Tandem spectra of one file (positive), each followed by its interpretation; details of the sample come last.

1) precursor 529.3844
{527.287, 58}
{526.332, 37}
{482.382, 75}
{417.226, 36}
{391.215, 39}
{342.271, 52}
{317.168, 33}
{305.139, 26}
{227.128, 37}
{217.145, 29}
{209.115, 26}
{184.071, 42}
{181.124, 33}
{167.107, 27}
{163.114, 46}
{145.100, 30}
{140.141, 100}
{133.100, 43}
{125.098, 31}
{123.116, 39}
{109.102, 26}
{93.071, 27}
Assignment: Small ions: 123.116 C9H15+, 109.102 C8H13+. Eluted at 5.9 min.

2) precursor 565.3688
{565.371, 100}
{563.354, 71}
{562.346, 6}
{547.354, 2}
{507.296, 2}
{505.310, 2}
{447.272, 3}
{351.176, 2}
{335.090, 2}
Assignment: Tentative formulas, best first: C27H53N2O10+ (score 0.24, explains 85%). Eluted at 5.3 min.

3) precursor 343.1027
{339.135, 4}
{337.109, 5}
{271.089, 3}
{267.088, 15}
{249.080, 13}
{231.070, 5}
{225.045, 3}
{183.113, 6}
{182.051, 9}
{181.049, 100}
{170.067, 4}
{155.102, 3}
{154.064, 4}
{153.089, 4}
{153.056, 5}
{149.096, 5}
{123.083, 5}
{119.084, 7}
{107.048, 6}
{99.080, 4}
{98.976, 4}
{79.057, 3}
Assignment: Tentative composition C15H19O9+. Eluted at 5.2 min.
Peak formulas, by exact mass: m/z 267.088 C13H15O6+ loss of C2H4O3; m/z 181.049 C9H9O4+; m/z 149.096 C10H13O+; m/z 99.080 C6H11O+

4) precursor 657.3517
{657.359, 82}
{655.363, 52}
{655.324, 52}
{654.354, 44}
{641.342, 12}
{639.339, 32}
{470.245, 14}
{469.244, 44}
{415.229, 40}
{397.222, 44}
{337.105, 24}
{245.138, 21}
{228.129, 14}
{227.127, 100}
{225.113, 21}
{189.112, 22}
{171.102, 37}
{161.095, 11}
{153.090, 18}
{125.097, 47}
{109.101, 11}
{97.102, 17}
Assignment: Precursor loses H2O to 639.339. Small ions: 125.097 C8H13O+, 109.101 C8H13+, 97.102 C7H13+. Eluted at 6.5 min.

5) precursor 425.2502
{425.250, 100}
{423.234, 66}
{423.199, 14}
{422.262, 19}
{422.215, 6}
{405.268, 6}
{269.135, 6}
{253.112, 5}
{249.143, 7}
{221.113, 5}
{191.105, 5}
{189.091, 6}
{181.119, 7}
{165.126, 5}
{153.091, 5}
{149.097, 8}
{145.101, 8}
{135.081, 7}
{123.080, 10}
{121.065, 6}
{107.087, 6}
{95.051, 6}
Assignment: Small ions: 145.101 C11H13+, 135.081 C9H11O+. Eluted at 5.3 min.

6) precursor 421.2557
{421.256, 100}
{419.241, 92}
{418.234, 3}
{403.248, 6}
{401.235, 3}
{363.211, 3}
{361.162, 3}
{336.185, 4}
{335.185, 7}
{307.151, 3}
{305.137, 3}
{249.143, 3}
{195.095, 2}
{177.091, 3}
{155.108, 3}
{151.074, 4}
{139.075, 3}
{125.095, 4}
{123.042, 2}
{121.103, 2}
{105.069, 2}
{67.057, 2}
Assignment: Unassigned. Eluted at 5.1 min.

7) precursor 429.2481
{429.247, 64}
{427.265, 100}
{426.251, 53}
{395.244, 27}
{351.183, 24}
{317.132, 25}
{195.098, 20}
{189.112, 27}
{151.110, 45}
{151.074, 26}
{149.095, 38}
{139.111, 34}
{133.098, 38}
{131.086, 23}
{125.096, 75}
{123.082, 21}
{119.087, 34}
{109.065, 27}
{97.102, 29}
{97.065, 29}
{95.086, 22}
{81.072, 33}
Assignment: Composition C22H37O8+; not identified further. A better scan would help confirm this. Eluted at 5.7 min.

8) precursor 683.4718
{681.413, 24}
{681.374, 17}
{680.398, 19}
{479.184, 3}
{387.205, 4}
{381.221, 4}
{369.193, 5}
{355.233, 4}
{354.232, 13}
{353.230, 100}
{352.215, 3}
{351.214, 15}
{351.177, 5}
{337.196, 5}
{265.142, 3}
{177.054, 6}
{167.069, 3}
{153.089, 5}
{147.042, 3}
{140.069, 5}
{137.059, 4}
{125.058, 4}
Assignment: Tentative composition C36H68NaO10+. This ion alone may not settle the call. Eluted at 5.3 min.
Peak formulas, by exact mass: m/z 369.193 C19H29O7+; m/z 177.054 C10H9O3+; m/z 153.089 C7H14NaO2+

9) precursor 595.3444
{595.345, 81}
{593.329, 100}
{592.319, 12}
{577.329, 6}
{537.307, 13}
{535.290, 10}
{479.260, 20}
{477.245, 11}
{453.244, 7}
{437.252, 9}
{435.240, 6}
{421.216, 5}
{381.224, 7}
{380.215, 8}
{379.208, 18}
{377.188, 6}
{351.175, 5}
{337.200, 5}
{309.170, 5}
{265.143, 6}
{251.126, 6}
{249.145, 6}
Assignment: Tentative composition C30H52NaO10+. Eluted at 5.4 min.

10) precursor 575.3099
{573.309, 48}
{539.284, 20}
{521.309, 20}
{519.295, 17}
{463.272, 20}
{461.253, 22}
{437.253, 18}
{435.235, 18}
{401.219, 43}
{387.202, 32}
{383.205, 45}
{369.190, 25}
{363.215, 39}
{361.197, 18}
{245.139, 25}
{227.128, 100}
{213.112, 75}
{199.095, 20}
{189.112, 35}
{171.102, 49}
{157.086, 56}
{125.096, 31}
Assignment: Tentative composition C28H47O12+. Eluted at 6.0 min.
Peak formulas, by exact mass: m/z 539.284 C28H43O10+ loss of 2 H2O; m/z 463.272 C26H39O7+; m/z 461.253 C26H37O7+; m/z 437.253 C24H37O7+; m/z 401.219 C20H33O8+; m/z 387.202 C19H31O8+; m/z 383.205 C20H31O7+; m/z 369.190 C19H29O7+; m/z 363.215 C21H31O5+; m/z 245.139 C12H21O5+; m/z 227.128 C12H19O4+; m/z 213.112 C11H17O4+; m/z 199.095 C10H15O4+; m/z 189.112 C9H17O4+; m/z 171.102 C9H15O3+; m/z 157.086 C8H13O3+; m/z 125.096 C8H13O+

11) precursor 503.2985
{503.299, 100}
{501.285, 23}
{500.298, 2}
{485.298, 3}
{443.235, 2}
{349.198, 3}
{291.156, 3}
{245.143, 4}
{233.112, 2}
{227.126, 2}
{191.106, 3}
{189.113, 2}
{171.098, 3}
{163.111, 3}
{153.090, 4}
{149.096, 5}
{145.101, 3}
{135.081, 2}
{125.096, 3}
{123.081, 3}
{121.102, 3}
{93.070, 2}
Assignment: Small ions: 123.081 C8H11O+, 121.102 C9H13+, 93.070 C7H9+. Eluted at 6.0 min.

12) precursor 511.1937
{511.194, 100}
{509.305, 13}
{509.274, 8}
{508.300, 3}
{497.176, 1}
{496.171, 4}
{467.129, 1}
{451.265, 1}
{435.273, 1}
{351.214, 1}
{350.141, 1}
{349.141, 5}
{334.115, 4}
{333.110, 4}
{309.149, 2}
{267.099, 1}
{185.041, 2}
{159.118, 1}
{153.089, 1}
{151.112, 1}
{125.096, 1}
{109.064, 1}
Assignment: Tentative composition C26H32NaO9+. Eluted at 5.0 min.

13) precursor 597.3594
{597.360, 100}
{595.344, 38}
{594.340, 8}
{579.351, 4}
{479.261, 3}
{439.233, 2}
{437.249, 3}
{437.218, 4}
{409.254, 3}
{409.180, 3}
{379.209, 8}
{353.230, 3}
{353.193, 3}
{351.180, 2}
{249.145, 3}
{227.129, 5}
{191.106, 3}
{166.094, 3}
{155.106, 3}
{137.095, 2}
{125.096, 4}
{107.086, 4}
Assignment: Small ions: 107.086 C8H11+. Eluted at 6.1 min.

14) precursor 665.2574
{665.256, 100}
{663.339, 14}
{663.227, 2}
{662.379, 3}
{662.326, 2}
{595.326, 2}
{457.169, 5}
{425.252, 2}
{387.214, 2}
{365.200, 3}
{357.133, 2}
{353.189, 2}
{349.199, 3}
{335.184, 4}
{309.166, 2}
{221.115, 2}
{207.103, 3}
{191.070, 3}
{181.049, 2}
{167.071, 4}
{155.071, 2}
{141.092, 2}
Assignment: Tentative composition C34H42NaO12+. Eluted at 5.2 min.
Peak formulas, by exact mass: m/z 665.256 C34H42NaO12+ precursor; m/z 221.115 C11H18NaO3+; m/z 207.103 C12H15O3+; m/z 191.070 C11H11O3+; m/z 181.049 C9H9O4+; m/z 167.071 C9H11O3+; m/z 155.071 C8H11O3+; m/z 141.092 C8H13O2+

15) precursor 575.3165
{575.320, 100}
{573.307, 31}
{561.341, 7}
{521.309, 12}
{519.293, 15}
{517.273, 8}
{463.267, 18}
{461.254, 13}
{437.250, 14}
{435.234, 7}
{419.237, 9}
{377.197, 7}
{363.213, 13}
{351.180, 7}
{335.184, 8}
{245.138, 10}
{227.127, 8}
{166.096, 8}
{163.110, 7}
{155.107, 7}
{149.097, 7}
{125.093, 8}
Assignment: Tentative composition C30H48NaO9+. Eluted at 5.6 min.
Peak formulas, by exact mass: m/z 575.320 C30H48NaO9+ precursor; m/z 435.234 C22H36NaO7+; m/z 377.197 C21H29O6+; m/z 363.213 C19H32NaO5+; m/z 163.110 C9H16NaO+; m/z 155.107 C9H15O2+; m/z 149.097 C10H13O+; m/z 125.093 C6H14NaO+

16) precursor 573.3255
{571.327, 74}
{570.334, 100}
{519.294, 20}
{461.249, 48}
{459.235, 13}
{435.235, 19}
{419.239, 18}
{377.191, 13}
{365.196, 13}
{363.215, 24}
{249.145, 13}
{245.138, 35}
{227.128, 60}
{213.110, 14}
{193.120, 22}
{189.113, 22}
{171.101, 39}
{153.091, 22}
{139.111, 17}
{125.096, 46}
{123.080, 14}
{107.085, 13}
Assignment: Precursor loses 3 H2O to 519.294. Small ions: 107.085 C8H11+. Eluted at 6.2 min.

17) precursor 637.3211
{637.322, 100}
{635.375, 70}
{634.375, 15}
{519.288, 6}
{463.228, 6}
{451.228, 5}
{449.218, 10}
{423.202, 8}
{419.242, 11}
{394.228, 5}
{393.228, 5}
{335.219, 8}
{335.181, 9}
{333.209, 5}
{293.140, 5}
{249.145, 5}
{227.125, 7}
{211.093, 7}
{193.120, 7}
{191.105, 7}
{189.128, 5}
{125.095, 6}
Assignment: Unknown. Eluted at 6.5 min.

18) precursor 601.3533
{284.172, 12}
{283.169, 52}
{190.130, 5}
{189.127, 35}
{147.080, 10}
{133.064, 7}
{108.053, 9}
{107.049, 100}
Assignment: Tentative composition C38H49O6+. Eluted at 5.5 min.
Peak formulas, by exact mass: m/z 283.169 C19H23O2+; m/z 189.127 C13H17O+; m/z 147.080 C10H11O+; m/z 133.064 C9H9O+; m/z 107.049 C7H7O+

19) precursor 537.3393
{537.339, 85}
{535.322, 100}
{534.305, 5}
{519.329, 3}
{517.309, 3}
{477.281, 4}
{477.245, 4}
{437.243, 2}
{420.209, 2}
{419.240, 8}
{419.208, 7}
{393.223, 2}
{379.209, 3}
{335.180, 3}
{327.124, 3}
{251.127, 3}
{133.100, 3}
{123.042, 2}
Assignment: Unknown. Eluted at 5.3 min.

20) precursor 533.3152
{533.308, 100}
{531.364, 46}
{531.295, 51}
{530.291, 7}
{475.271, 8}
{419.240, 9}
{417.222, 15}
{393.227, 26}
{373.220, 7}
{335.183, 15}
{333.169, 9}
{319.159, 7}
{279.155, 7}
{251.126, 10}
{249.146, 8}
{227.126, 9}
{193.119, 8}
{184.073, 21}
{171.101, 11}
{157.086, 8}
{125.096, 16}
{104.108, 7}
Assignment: Small ions: 104.108 C5H14NO+. Eluted at 6.0 min.

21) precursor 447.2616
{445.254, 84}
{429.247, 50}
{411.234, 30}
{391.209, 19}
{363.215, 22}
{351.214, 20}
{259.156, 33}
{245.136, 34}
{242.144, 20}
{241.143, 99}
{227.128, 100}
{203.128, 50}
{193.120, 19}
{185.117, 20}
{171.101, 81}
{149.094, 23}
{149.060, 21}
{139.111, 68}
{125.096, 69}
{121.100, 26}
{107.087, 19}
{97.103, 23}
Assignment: Small ions: 107.087 C8H11+. Eluted at 5.7 min.

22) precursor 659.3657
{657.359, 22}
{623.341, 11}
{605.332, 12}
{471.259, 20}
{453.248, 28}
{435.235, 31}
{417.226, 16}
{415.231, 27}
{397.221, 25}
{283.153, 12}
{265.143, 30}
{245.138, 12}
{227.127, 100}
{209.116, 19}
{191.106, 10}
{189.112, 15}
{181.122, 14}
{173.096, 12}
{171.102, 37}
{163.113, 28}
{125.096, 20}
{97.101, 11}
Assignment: Tentative formulas, best first: C33H55O13+ (score 0.40, explains 91%). Precursor loses 2 H2O to 623.341, 3 H2O to 605.332. Small ions: 163.113 C11H15O+, 97.101 C7H13+. Eluted at 6.2 min.

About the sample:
Source: Homo sapiens
Acquired on: maXis
Preparation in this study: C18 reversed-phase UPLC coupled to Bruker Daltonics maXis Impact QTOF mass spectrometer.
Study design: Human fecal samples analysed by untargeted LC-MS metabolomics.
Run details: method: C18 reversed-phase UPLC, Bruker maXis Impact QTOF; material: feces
Project: ONR - Human- QTOF
